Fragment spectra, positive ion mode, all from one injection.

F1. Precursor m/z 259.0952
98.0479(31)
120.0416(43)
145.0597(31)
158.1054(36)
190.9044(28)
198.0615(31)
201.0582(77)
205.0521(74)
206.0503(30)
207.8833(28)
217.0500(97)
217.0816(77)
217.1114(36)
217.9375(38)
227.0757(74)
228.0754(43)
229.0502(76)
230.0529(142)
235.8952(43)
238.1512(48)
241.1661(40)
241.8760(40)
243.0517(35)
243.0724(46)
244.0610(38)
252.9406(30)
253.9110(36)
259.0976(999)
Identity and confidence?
Composition C15H15O4+; not identified further. This scan alone may not settle the call. tR 675 s.

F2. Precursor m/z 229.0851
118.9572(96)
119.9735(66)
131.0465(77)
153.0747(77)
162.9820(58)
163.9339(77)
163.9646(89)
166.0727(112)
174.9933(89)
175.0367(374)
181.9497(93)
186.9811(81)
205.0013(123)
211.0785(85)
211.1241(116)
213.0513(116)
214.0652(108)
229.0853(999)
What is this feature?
Composition C14H13O3+; not identified further. This scan alone may not settle the call. tR 675 s.

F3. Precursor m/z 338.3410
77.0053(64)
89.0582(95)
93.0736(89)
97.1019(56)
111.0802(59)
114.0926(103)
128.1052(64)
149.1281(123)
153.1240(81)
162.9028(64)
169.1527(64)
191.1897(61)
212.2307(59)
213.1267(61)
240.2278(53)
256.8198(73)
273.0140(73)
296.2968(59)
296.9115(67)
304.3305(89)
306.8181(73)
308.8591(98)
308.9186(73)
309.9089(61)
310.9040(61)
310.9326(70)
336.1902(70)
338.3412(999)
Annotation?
Composition C22H44NO+; not identified further. This scan alone may not settle the call. tR 681 s.

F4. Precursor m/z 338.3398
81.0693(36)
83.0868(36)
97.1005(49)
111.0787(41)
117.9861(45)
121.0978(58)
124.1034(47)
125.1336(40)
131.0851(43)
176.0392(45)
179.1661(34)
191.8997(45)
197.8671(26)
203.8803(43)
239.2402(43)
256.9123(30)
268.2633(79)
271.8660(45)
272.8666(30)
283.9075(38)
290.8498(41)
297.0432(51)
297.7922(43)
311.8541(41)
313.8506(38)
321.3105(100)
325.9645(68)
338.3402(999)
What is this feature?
Composition C22H44NO+; not identified further. This scan alone may not settle the call. tR 682 s.

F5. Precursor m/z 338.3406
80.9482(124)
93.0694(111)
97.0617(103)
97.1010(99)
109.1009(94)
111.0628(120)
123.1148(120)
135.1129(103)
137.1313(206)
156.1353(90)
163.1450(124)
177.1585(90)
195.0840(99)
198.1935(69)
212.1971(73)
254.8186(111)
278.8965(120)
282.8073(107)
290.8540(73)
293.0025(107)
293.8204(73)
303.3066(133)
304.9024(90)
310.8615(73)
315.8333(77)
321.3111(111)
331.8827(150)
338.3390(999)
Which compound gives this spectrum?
Best ion formula, uncertain: C22H44NO+. tR 684 s.

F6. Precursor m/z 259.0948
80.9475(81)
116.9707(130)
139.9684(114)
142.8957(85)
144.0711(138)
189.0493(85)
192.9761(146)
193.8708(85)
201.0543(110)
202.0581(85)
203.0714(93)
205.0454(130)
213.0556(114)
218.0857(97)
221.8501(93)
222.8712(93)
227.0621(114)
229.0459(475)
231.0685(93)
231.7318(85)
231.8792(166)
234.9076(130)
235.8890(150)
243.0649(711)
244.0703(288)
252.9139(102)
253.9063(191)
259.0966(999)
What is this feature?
Composition C15H15O4+; not identified further. This scan alone may not settle the call. tR 701 s.

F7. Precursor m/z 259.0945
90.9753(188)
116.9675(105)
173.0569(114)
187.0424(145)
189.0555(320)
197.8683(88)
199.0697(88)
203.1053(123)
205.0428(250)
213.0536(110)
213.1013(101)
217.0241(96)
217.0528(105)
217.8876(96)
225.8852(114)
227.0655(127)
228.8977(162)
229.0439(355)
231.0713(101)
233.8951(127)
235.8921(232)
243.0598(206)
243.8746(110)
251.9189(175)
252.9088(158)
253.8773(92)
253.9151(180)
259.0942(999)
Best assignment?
Best ion formula, uncertain: C15H15O4+. This scan alone may not settle the call. Some main peaks are unassigned, so the spectrum may be mixed. tR 707 s.

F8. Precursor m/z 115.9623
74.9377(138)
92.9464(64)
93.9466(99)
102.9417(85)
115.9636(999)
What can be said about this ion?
Likely inorganic or metal-containing ion. tR 707 s.

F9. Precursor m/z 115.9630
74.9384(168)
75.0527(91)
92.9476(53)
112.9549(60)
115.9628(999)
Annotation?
Likely inorganic or metal-containing ion. This scan alone may not settle the call. tR 709 s.

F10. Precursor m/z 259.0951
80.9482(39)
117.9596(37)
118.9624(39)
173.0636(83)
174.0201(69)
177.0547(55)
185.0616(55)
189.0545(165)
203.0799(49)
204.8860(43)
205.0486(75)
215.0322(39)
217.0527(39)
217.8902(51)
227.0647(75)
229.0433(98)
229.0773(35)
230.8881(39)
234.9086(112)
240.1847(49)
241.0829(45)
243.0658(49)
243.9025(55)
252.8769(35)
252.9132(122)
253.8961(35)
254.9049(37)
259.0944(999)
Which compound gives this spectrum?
Composition C15H15O4+; not identified further. This scan alone may not settle the call. tR 709 s.

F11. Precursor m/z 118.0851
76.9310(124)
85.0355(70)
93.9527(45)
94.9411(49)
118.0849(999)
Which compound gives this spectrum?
Best ion formula, uncertain: C5H12NO2+. This scan alone may not settle the call. tR 710 s.

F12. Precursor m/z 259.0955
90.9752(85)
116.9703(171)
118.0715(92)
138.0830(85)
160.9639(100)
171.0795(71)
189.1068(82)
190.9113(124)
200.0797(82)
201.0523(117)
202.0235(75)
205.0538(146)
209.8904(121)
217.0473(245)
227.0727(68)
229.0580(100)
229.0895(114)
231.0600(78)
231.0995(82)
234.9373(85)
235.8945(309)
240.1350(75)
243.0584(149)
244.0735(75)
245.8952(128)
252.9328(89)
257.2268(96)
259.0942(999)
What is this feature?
Composition C15H15O4+; not identified further. This scan alone may not settle the call. tR 722 s.

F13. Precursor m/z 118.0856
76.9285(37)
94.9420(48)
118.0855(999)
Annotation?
Composition C5H12NO2+; not identified further. This scan alone may not settle the call. tR 728 s.

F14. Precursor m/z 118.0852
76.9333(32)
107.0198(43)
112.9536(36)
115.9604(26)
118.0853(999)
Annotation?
Best ion formula, uncertain: C5H12NO2+. This scan alone may not settle the call. tR 730 s.

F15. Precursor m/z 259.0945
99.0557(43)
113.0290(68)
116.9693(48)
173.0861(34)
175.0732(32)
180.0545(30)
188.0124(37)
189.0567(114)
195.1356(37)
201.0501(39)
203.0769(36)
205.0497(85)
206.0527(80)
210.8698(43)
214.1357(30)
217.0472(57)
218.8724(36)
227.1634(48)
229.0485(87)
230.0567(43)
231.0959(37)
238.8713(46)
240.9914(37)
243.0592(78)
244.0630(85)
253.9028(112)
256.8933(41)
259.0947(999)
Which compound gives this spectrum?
Composition C15H15O4+; not identified further. This scan alone may not settle the call. tR 731 s.

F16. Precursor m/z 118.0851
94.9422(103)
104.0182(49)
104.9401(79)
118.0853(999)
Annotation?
Best ion formula, uncertain: C5H12NO2+. This scan alone may not settle the call. tR 733 s.

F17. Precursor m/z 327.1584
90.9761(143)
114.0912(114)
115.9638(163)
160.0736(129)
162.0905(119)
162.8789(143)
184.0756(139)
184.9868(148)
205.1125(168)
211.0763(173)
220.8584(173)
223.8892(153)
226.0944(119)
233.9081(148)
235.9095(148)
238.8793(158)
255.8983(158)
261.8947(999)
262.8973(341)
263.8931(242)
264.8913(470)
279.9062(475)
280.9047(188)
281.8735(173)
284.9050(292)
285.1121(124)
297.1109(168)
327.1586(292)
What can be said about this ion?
Best ion formula, uncertain: C20H23O4+. This scan alone may not settle the call. Some main peaks are unassigned, so the spectrum may be mixed. tR 734 s.

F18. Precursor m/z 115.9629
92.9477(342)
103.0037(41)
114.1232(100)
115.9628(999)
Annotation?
Likely inorganic or metal-containing ion. This scan alone may not settle the call. tR 738 s.

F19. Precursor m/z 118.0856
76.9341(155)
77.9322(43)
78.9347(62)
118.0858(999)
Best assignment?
Composition C5H12NO2+; not identified further. This scan alone may not settle the call. tR 738 s.

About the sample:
Sample origin: Citrus sinensis
Instrument: maXis 4G
Preparation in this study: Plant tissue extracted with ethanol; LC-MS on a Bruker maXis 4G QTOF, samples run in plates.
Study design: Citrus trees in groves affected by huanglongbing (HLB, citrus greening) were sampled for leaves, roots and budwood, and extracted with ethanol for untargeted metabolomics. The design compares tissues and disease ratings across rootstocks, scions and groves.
Run details: material: Leaf; strain: Valencia; genotype: rootstock: Swingle; hlb disease rating: 5
Dataset: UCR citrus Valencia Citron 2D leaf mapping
